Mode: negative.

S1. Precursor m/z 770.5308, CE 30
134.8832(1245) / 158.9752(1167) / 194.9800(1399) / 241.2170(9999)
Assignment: Tentatively the lipid PE O-34:1 (C39H78NO7P, [M-H+HCOONa]-). This ion alone may not settle the call. Observed at 15.6 min.
Assigned peaks: 241.2170: C15H29O2-

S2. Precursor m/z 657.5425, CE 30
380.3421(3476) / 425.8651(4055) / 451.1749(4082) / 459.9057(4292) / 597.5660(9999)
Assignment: Likely inorganic or metal-containing ion. Observed at 15.7 min.

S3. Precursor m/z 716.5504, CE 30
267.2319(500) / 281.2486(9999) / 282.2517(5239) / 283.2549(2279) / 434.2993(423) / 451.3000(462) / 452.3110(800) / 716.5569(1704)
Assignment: Tentative composition C40H77NO7P-. Observed at 15.8 min.

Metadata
Organism or sample type: Caenorhabditis elegans
MS platform: Thermo Orbitrap ID-X Tribrid
Medium: NGM plates with OP50, 51 mM NaCl
Genotype: osm-8(dr170) mutant
Method: negative mode lipidomics, C18
Time: day 1 adult
Material: whole worms (day 1 adults)
Run details: sample source: C.Elegans tissue
Dataset: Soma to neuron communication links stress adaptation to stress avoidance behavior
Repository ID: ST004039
